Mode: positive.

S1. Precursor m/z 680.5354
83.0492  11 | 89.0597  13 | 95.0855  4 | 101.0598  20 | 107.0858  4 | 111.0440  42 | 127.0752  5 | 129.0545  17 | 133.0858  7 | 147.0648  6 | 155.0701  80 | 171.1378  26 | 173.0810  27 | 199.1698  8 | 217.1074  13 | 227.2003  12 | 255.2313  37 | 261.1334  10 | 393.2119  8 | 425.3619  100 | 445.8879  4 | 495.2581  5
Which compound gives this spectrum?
Fragments with one fitting formula: 173.0810 C8H13O4+, 171.1378 C10H19O2+, 155.0701 C8H11O3+, 133.0858 C6H13O3+, 129.0545 C6H9O3+, 127.0752 C7H11O2+, 111.0440 C6H7O2+, 101.0598 C5H9O2+, 89.0597 C4H9O2+, 83.0492 C5H7O+. Retention time: 511 s.

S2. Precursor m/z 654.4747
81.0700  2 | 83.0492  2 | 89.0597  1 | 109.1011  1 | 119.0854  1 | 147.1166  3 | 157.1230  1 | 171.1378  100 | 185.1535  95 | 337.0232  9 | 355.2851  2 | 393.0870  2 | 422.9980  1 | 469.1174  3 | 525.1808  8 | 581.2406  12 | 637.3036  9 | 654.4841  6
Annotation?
Tentative formulas, best first: C40H64NO6+ (62% of fragment height). Fragments with one fitting formula: 171.1378 C10H19O2+. Retention time: 445 s.

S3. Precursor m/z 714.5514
79.0542  3 | 81.0701  7 C6H9+ | 82.0651  4 | 91.0543  5 C7H7+ | 93.0697  5 C7H9+ | 94.0652  9 C6H8N+ | 95.0854  8 C7H11+ | 97.1013  4 C7H13+ | 105.0699  6 C8H9+ | 107.0852  4 | 119.0857  4 | 121.1011  4 | 125.0960  3 | 147.1172  3 | 167.1074  3 | 245.2259  4 | 250.2529  10 C17H32N+ | 262.2529  100 C18H32N+ | 280.2634  9 C18H34NO+ | 516.4783  13 C34H62NO2+ | 527.8047  3 | 534.4893  9 C34H64NO3+
Best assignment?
Tentatively the lipid HexCer 34:2;O3 (C40H75NO9, [M+H]+). (p = 0.61). Retention time: 505 s.

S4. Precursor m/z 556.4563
79.0543  8 C6H7+ | 81.0699  61 C6H9+ | 83.0490  7 C5H7O+ | 101.0595  35 C5H9O2+ | 107.0855  12 C8H11+ | 119.0853  9 C9H11+ | 121.0648  10 C8H9O+ | 121.1011  7 C9H13+ | 129.0546  10 C6H9O3+ | 131.0849  6 C10H11+ | 139.0752  7 C8H11O2+ | 145.1008  9 C11H13+ | 147.0813  6 C10H11O+ | 149.0960  42 C10H13O+ | 163.1116  23 C11H15O+ | 167.1066  89 C10H15O2+ | 190.0778  7 | 191.1061  28 C12H15O2+ | 209.1171  100 C12H17O3+ | 227.1281  17 C12H19O4+ | 253.8316  6 | 521.4197  14 C32H57O5+ loss of H2O + NH3
What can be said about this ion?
C32H62NO6+; most likely C32H58O6 as [M+NH4]+. No structure assigned. (p = 0.74). Retention time: 523 s.

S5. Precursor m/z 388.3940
91.0542  44 C7H7+ | 149.0139  2 | 254.7112  3 | 296.3304  33 C20H42N+ loss of C7H8 | 388.3937  100 C27H50N+ precursor
Annotation?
[M]+ of C27H50N; a weak lead is N-Benzyldimethylstearyl ammonium, CCCCCCCCCCCCCCCCCC[N+](C)(C)Cc1ccccc1 or something close to it. Likely class: Benzene and substituted derivatives. (p = 0.60). Retention time: 495 s.
Structure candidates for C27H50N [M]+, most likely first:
- 0.60 N-Benzyldimethylstearyl ammonium, CCCCCCCCCCCCCCCCCC[N+](C)(C)Cc1ccccc1
- 0.05 benzyl-methyl-octyl-undecylazanium, CCCCCCCCCCC[N+](C)(CCCCCCCC)Cc1ccccc1
- 0.04 benzyl-dimethyl-(16-methylheptadecyl)azanium, CC(C)CCCCCCCCCCCCCCC[N+](C)(C)Cc1ccccc1
- 0.31 none of these

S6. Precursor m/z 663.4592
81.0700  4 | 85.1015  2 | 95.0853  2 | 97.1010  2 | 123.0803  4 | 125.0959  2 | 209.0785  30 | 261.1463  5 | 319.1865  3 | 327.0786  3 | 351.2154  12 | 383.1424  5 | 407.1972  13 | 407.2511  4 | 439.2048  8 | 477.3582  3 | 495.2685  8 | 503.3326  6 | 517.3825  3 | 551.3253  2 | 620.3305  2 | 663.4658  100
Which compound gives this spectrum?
Fragments with one fitting formula: 125.0959 C8H13O+, 123.0803 C8H11O+, 97.1010 C7H13+, 95.0853 C7H11+, 85.1015 C6H13+, 81.0700 C6H9+. Retention time: 489 s.

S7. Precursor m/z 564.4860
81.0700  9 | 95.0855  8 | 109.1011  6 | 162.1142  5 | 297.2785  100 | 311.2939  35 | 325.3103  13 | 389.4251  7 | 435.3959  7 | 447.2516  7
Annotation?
Fragments with one fitting formula: 109.1011 C8H13+, 95.0855 C7H11+, 81.0700 C6H9+. Retention time: 517 s.

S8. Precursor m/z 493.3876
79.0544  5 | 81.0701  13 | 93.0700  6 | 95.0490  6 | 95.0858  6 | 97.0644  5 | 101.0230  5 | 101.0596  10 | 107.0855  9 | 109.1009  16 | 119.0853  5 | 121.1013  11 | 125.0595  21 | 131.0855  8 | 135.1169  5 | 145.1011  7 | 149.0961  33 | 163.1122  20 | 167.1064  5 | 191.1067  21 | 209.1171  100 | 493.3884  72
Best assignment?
Tentative formulas, best first: C30H53O5+ (100% of fragment height). Assuming C30H53O5+: fragment formulas: 209.1171 C12H17O3+, 191.1067 C12H15O2+, 167.1064 C10H15O2+, 163.1122 C11H15O+, 149.0961 C10H13O+, 145.1011 C11H13+, 135.1169 C10H15+, 131.0855 C10H11+, 125.0595 C7H9O2+, 121.1013 C9H13+, 119.0853 C9H11+, 109.1009 C8H13+, 107.0855 C8H11+, 101.0596 C5H9O2+, 101.0230 C4H5O3+, 97.0644 C6H9O+, 95.0858 C7H11+, 95.0490 C6H7O+, 93.0700 C7H9+, 81.0701 C6H9+, 79.0544 C6H7+. Retention time: 506 s.

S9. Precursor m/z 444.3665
81.0699  7 C6H9+ | 83.0492  4 | 93.0698  6 C7H9+ | 95.0491  100 C6H7O+ | 95.0854  7 C7H11+ | 108.1045  3 | 109.1009  5 C8H13+ | 111.0803  49 C7H11O+ | 113.0600  6 C6H9O2+ | 144.8956  3 | 153.0909  33 C9H13O2+ | 438.7909  3
What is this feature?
Best ion formula, uncertain: C23H51NNaO5+. This ion alone may not settle the call. (p = 0.81). Retention time: 469 s.

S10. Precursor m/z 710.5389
95.0860  5 C7H11+ | 110.9141  5 | 185.1535  98 C11H21O2+ | 193.8730  5 | 227.2005  100 C14H27O2+ | 353.3673  5 | 411.3466  12 | 646.0341  6 | 710.5319  8
Identity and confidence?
Best ion formula, uncertain: C37H76NO11+. (p = 0.54). Retention time: 498 s.

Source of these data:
Source given for the study: Homo sapiens
Mass spectrometer: Q Exactive
Material: surface swab
Setting: house
Extract: ethanol
Project: Homechem LCMS data
Repository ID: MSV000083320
